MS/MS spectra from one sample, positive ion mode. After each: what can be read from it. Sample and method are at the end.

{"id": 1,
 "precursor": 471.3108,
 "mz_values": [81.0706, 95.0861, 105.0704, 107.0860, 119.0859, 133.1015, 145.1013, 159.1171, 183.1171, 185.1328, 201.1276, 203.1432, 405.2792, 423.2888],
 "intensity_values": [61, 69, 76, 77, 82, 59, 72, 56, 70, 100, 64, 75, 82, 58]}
Tentative composition C29H43O5+. (p = 0.68). Collision energy 27.5.
Annotated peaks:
- 81.0706 = C6H9+
- 95.0861 = C7H11+
- 105.0704 = C8H9+
- 107.0860 = C8H11+
- 119.0859 = C9H11+
- 133.1015 = C10H13+
- 145.1013 = C11H13+
- 159.1171 = C12H15+
- 183.1171 = C14H15+
- 185.1328 = C14H17+
- 201.1276 = C14H17O+
- 203.1432 = C14H19O+
- 405.2792 = C28H37O2+ (CH6O3 lost)

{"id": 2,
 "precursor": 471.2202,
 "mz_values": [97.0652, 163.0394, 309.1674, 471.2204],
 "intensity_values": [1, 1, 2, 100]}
Tentative composition C21H36NaO10+. (p = 0.83). Collision energy 27.5.
Annotated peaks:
- 97.0652 = C6H9O+
- 163.0394 = C9H7O3+
- 309.1674 = C15H26NaO5+ (C6H10O5 lost)
- 471.2204 = C21H36NaO10+ precursor

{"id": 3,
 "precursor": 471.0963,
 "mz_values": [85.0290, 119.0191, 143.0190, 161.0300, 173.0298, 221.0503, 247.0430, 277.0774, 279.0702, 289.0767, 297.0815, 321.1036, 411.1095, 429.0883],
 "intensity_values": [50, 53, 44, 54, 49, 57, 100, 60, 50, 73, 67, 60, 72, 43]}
Low-mass fragments fit 85.0290 C4H5O2+. No formula scored well. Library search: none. Collision energy 27.5.

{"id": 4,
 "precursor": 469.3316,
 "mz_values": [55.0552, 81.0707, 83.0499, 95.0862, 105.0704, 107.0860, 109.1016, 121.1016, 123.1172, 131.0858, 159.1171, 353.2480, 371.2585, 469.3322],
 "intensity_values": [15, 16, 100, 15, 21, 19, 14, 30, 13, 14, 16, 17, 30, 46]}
Ion C30H45O4+, likely [M+H]+ of C30H44O4; structure open. (p = 0.71). Collision energy 27.5.
Annotated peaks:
- 55.0552 = C4H7+
- 81.0707 = C6H9+
- 83.0499 = C5H7O+
- 95.0862 = C7H11+
- 105.0704 = C8H9+
- 107.0860 = C8H11+
- 109.1016 = C8H13+
- 121.1016 = C9H13+
- 123.1172 = C9H15+
- 131.0858 = C10H11+
- 159.1171 = C12H15+
- 353.2480 = C24H33O2+ (C6H12O2 lost)
- 371.2585 = C24H35O3+ (C6H10O lost)
- 469.3322 = C30H45O4+ precursor

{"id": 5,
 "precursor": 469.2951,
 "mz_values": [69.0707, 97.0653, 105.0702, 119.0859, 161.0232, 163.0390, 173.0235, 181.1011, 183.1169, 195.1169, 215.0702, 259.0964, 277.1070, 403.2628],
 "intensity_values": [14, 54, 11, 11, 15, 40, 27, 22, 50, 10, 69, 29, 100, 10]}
Tentative composition C29H41O5+. (p = 0.83). Collision energy 27.5.
Annotated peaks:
- 69.0707 = C5H9+
- 97.0653 = C6H9O+
- 105.0702 = C8H9+
- 119.0859 = C9H11+
- 161.0232 = C9H5O3+
- 163.0390 = C9H7O3+
- 181.1011 = C14H13+
- 183.1169 = C14H15+
- 195.1169 = C15H15+
- 215.0702 = C13H11O3+
- 259.0964 = C15H15O4+
- 277.1070 = C15H17O5+ (C14H24 lost)
- 403.2628 = C28H35O2+ (CH6O3 lost)

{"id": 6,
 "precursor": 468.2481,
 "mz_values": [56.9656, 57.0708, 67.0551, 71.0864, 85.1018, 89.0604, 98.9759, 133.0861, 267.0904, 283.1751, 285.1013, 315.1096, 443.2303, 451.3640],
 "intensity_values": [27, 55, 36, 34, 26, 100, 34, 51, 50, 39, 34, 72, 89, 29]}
Low-mass fragments fit 133.0861 C6H13O3+, 89.0604 C4H9O2+, 85.1018 C6H13+. No formula scored well. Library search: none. Collision energy 27.5.

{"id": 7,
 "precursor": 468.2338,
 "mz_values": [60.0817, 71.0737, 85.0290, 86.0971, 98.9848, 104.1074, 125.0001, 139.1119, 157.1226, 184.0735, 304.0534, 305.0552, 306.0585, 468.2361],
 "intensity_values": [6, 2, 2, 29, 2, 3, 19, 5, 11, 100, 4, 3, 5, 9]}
A weak lead: LPC 12:2;O2, C20H38NO9P, [M+H]+. (p = 0.75). Collision energy 27.5.
Annotated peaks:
- 60.0817 = C3H10N+
- 86.0971 = C5H12N+
- 125.0001 = C2H6O4P+
- 139.1119 = C9H15O+
- 157.1226 = C9H17O2+
- 184.0735 = C5H15NO4P+
- 468.2361 = C20H39NO9P+ precursor

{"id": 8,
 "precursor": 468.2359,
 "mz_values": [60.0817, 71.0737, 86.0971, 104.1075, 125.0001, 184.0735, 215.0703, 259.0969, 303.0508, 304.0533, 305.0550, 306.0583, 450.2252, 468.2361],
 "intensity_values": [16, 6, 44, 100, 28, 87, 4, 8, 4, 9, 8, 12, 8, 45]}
A weak lead: LPC 12:2;O2, C20H38NO9P, [M+H]+. (p = 0.74). Collision energy 27.5.
Annotated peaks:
- 60.0817 = C3H10N+
- 86.0971 = C5H12N+
- 104.1075 = C5H14NO+
- 125.0001 = C2H6O4P+
- 184.0735 = C5H15NO4P+
- 215.0703 = C13H11O3+
- 450.2252 = C20H37NO8P+ (H2O lost)
- 468.2361 = C20H39NO9P+ precursor

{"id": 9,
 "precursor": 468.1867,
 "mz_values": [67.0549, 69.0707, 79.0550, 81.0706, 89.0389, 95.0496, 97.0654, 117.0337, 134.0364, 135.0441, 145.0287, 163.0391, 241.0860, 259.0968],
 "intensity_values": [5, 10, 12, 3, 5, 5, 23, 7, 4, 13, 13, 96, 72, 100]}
Ion C22H30NO10+, likely [M+NH4]+ of C22H26O10; structure open. (p = 0.78). Collision energy 27.5.
Annotated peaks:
- 67.0549 = C5H7+
- 69.0707 = C5H9+
- 79.0550 = C6H7+
- 89.0389 = C7H5+
- 95.0496 = C6H7O+
- 97.0654 = C6H9O+
- 117.0337 = C8H5O+
- 135.0441 = C8H7O2+
- 145.0287 = C9H5O2+
- 163.0391 = C9H7O3+
- 241.0860 = C15H13O3+
- 259.0968 = C15H15O4+

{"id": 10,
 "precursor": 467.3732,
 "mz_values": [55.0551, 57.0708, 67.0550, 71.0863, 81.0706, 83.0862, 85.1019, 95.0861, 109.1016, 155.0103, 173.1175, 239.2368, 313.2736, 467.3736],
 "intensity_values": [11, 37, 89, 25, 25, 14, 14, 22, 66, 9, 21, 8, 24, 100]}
Tentative composition C28H51O5+. (p = 0.81). Collision energy 27.5.
Annotated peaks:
- 55.0551 = C4H7+
- 57.0708 = C4H9+
- 67.0550 = C5H7+
- 71.0863 = C5H11+
- 81.0706 = C6H9+
- 83.0862 = C6H11+
- 85.1019 = C6H13+
- 95.0861 = C7H11+
- 109.1016 = C8H13+
- 173.1175 = C9H17O3+
- 239.2368 = C16H31O+
- 313.2736 = C19H37O3+ (C9H14O2 lost)
- 467.3736 = C28H51O5+ precursor

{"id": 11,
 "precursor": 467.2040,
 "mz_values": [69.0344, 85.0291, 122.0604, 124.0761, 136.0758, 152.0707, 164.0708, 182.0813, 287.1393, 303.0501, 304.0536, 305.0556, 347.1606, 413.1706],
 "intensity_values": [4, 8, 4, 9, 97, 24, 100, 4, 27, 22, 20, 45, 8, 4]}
Low-mass fragments fit 152.0707 C8H10NO2+, 136.0758 C8H10NO+, 124.0761 C7H10NO+, 85.0291 C4H5O2+. No formula scored well. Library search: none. Collision energy 27.5.

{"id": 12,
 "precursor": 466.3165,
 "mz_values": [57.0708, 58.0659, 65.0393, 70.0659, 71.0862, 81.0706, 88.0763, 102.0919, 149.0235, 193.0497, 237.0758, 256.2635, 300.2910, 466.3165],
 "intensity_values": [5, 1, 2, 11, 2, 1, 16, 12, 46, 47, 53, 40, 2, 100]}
Ranked ion formulas (unconfirmed): C26H44NO6+ (score 0.85, explains 78%). If C26H44NO6+: assigned ions: 256.2635 C16H34NO+, 237.0758 C12H13O5+, 193.0497 C10H9O4+, 149.0235 C8H5O3+, 102.0919 C5H12NO+, 88.0763 C4H10NO+, 70.0659 C4H8N+, 57.0708 C4H9+. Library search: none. Collision energy 27.5.

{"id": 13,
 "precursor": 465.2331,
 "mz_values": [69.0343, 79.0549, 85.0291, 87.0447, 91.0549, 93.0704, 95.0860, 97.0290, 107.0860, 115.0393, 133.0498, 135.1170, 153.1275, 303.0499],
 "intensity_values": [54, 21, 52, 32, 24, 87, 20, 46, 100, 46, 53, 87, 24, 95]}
Ion C21H37O11+, likely [M+H]+ of C21H36O11; structure open. Likely class: Prenol lipids. (p = 0.85). Collision energy 27.5.
Annotated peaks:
- 69.0343 = C4H5O+
- 79.0549 = C6H7+
- 85.0291 = C4H5O2+
- 87.0447 = C4H7O2+
- 91.0549 = C7H7+
- 93.0704 = C7H9+
- 95.0860 = C7H11+
- 97.0290 = C5H5O2+
- 107.0860 = C8H11+
- 115.0393 = C5H7O3+
- 133.0498 = C5H9O4+
- 135.1170 = C10H15+
- 153.1275 = C10H17O+

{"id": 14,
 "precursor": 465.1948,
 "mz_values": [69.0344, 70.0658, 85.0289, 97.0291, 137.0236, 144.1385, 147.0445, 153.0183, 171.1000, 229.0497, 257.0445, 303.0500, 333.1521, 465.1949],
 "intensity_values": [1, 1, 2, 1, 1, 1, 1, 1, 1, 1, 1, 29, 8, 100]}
Mass differences fit C5H8O4 to 333.1521. Low-mass fragments fit 85.0289 C4H5O2+. No formula scored well. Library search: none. Collision energy 27.5.

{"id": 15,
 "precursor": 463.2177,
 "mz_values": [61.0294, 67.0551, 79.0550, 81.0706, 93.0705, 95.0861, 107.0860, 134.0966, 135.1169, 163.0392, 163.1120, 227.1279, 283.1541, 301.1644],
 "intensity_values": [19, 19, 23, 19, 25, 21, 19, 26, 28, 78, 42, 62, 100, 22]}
Ion C21H35O11+, likely [M+H]+ of C21H34O11; structure open. (p = 0.77). Collision energy 27.5.
Annotated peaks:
- 61.0294 = C2H5O2+
- 67.0551 = C5H7+
- 79.0550 = C6H7+
- 81.0706 = C6H9+
- 93.0705 = C7H9+
- 95.0861 = C7H11+
- 107.0860 = C8H11+
- 135.1169 = C10H15+
- 163.0392 = C9H7O3+
- 163.1120 = C11H15O+
- 227.1279 = C12H19O4+
- 283.1541 = C15H23O5+ (C6H12O6 lost)
- 301.1644 = C15H25O6+ (C6H10O5 lost)

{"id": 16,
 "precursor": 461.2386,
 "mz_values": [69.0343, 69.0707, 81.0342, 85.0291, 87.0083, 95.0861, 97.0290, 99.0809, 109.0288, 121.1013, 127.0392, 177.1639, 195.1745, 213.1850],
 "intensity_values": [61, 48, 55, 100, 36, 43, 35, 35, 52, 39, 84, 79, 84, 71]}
Ion C22H37O10+, likely [M+H]+ of C22H36O10; structure open. (p = 0.86). Collision energy 27.5.
Annotated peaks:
- 69.0343 = C4H5O+
- 69.0707 = C5H9+
- 81.0342 = C5H5O+
- 85.0291 = C4H5O2+
- 87.0083 = C3H3O3+
- 95.0861 = C7H11+
- 97.0290 = C5H5O2+
- 99.0809 = C6H11O+
- 109.0288 = C6H5O2+
- 121.1013 = C9H13+
- 127.0392 = C6H7O3+
- 177.1639 = C13H21+
- 195.1745 = C13H23O+
- 213.1850 = C13H25O2+

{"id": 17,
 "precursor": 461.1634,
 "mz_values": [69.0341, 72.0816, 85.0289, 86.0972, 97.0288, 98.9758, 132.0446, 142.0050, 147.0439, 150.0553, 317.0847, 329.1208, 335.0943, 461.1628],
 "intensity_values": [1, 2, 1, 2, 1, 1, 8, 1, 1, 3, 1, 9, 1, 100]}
Mass differences fit C5H8O4 to 329.1208. Low-mass fragments fit 97.0288 C5H5O2+, 85.0289 C4H5O2+, 69.0341 C4H5O+. No formula scored well. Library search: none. Collision energy 27.5.

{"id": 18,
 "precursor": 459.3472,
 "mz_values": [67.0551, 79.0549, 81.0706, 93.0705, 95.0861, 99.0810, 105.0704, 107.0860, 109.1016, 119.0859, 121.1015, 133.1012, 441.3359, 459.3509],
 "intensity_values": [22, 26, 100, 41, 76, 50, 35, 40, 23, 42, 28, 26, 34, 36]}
Ion C29H47O4+, likely [M+H]+ of C29H46O4; structure open. Likely class: Prenol lipids. (p = 0.86). Collision energy 27.5.
Annotated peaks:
- 67.0551 = C5H7+
- 79.0549 = C6H7+
- 81.0706 = C6H9+
- 93.0705 = C7H9+
- 95.0861 = C7H11+
- 99.0810 = C6H11O+
- 105.0704 = C8H9+
- 107.0860 = C8H11+
- 109.1016 = C8H13+
- 119.0859 = C9H11+
- 121.1015 = C9H13+
- 133.1012 = C10H13+
- 459.3509 = C29H47O4+ precursor

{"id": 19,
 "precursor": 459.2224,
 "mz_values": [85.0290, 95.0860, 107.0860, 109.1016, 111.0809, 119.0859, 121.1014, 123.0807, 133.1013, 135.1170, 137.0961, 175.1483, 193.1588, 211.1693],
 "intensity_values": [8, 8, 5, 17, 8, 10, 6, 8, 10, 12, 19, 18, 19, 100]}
Tentatively CC1=CC(=O)CC(C)(C)C1CCC(C)OC1OC(COC(=O)CC(=O)O)C(O)C(O)C1O or a related isomer (C22H34O10, [M+H]+). Likely class: Fatty Acyls. (p = 0.67). Collision energy 27.5.
Annotated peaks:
- 85.0290 = C4H5O2+
- 95.0860 = C7H11+
- 107.0860 = C8H11+
- 109.1016 = C8H13+
- 111.0809 = C7H11O+
- 119.0859 = C9H11+
- 121.1014 = C9H13+
- 123.0807 = C8H11O+
- 133.1013 = C10H13+
- 135.1170 = C10H15+
- 137.0961 = C9H13O+
- 175.1483 = C13H19+
- 193.1588 = C13H21O+
- 211.1693 = C13H23O2+
Structure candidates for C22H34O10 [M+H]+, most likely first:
- CC1=CC(=O)CC(C)(C)C1CCC(C)OC1OC(COC(=O)CC(=O)O)C(O)C(O)C1O (67%)
- none of these (33%)

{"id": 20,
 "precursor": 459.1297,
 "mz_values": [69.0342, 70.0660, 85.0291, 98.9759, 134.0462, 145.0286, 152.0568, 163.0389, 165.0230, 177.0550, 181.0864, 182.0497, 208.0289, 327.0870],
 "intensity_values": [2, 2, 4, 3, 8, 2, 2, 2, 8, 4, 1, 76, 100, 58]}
[M+H]+ of C16H22N6O8S, probably CSc1nc(NC(=O)NC(C(=O)O)C(C)O)c2ncn(C3OC(CO)C(O)C3O)c2n1. Likely class: Purine nucleosides. (p = 0.73). Collision energy 27.5.
Annotated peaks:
- 134.0462 = C5H4N5+
- 165.0230 = C6H5N4S+
- 182.0497 = C6H8N5S+
Structure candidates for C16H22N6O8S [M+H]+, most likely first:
- CSc1nc(NC(=O)NC(C(=O)O)C(C)O)c2ncn(C3OC(CO)C(O)C3O)c2n1 (73%)
- none of these (27%)

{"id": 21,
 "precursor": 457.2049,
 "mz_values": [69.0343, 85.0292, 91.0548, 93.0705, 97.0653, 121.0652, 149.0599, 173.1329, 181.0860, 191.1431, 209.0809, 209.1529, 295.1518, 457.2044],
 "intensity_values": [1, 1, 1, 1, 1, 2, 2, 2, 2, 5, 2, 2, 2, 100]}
Mass differences fit C6H10O5 to 295.1518. Low-mass fragments fit 173.1329 C13H17+, 121.0652 C8H9O+, 97.0653 C6H9O+, 93.0705 C7H9+, 91.0548 C7H7+. Ranked ion formulas (unconfirmed): C20H34NaO10+ (score 0.20, explains 81%). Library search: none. Collision energy 27.5.

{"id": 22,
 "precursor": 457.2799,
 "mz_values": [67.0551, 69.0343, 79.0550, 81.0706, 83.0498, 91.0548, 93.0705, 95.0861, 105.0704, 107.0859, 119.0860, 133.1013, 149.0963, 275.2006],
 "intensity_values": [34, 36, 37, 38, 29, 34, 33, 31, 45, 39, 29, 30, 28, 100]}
Ranked ion formulas (unconfirmed): C24H41O8+ (score 0.67, explains 71%). If C24H41O8+: peaks explained: 275.2006 C18H27O2+, 149.0963 C10H13O+, 133.1013 C10H13+, 119.0860 C9H11+, 107.0859 C8H11+, 105.0704 C8H9+, 95.0861 C7H11+, 93.0705 C7H9+, 91.0548 C7H7+, 83.0498 C5H7O+, 81.0706 C6H9+, 79.0550 C6H7+, 69.0343 C4H5O+, 67.0551 C5H7+. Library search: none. Collision energy 27.5.

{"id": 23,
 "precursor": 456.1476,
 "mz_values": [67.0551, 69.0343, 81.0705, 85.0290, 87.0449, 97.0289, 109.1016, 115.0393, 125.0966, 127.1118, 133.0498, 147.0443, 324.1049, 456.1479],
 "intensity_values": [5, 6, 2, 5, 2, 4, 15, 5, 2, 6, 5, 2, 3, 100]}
Mass differences fit C5H8O4 to 324.1049. Low-mass fragments fit 133.0498 C5H9O4+, 127.1118 C8H15O+, 125.0966 C8H13O+, 115.0393 C5H7O3+, 109.1016 C8H13+, 97.0289 C5H5O2+, 85.0290 C4H5O2+, 81.0705 C6H9+. No formula scored well. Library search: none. Collision energy 27.5.

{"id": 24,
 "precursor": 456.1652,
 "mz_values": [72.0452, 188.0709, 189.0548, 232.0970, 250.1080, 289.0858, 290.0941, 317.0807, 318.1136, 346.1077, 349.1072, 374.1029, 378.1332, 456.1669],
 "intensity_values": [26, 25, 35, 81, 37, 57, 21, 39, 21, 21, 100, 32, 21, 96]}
Tentative composition C24H26NO8+. (p = 0.75). Collision energy 27.5.
Annotated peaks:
- 72.0452 = C3H6NO+
- 188.0709 = C11H10NO2+
- 189.0548 = C11H9O3+
- 232.0970 = C13H14NO3+
- 250.1080 = C13H16NO4+
- 289.0858 = C19H13O3+ (C5H13NO5 lost)
- 290.0941 = C19H14O3+•
- 318.1136 = C20H16NO3+ (C4H10O5 lost)
- 346.1077 = C21H16NO4+ (C3H10O4 lost)
- 349.1072 = C21H17O5+ (C3H9NO3 lost)
- 374.1029 = C22H16NO5+ (C2H10O3 lost)
- 456.1669 = C24H26NO8+ precursor

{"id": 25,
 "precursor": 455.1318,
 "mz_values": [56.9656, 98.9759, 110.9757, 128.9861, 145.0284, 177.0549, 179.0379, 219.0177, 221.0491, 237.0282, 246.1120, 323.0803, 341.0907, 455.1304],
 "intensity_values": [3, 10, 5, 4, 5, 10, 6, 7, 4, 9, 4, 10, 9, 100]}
No formula scored well. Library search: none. Collision energy 27.5.

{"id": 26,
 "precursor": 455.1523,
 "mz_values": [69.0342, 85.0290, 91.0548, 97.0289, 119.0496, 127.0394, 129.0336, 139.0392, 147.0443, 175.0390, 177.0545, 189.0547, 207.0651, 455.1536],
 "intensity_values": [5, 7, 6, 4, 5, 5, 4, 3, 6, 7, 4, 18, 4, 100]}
Low-mass fragments fit 139.0392 C7H7O3+, 127.0394 C6H7O3+, 97.0289 C5H5O2+, 91.0548 C7H7+, 85.0290 C4H5O2+. No formula scored well. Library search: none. Collision energy 27.5.

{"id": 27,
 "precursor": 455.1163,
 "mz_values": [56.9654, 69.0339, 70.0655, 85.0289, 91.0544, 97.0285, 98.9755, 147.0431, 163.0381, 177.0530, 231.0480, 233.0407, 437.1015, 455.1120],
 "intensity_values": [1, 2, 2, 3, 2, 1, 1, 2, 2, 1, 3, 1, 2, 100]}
Low-mass fragments fit 97.0285 C5H5O2+, 91.0544 C7H7+, 85.0289 C4H5O2+, 70.0655 C4H8N+, 69.0339 C4H5O+. No formula scored well. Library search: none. Collision energy 27.5.

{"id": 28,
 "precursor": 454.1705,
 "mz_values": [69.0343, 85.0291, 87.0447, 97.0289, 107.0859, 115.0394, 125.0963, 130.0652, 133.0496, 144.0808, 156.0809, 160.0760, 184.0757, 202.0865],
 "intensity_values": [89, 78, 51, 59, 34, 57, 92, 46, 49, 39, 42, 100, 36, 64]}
Mass differences fit C12H20O10 to 130.0652. Low-mass fragments fit 156.0809 C11H10N+, 144.0808 C10H10N+, 133.0496 C5H9O4+, 130.0652 C9H8N+, 125.0963 C8H13O+, 115.0394 C5H7O3+, 107.0859 C8H11+, 97.0289 C5H5O2+, 87.0447 C4H7O2+, 85.0291 C4H5O2+. No formula scored well. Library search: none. Collision energy 27.5.

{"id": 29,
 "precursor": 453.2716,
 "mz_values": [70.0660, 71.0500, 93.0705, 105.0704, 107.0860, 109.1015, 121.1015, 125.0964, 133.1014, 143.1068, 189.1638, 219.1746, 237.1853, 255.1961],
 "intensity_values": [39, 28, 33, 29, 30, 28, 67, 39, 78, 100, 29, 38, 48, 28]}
Low-mass fragments fit 143.1068 C8H15O2+, 133.1014 C10H13+, 125.0964 C8H13O+, 121.1015 C9H13+, 109.1015 C8H13+, 107.0860 C8H11+, 105.0704 C8H9+, 93.0705 C7H9+. No formula scored well. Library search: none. Collision energy 27.5.

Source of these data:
Source given for the study: Gardenia jasminoides
Instrument: Q Exactive
Project: Reference metabolome of Gardenia jasminoides, several tissues, redundant spectra removed
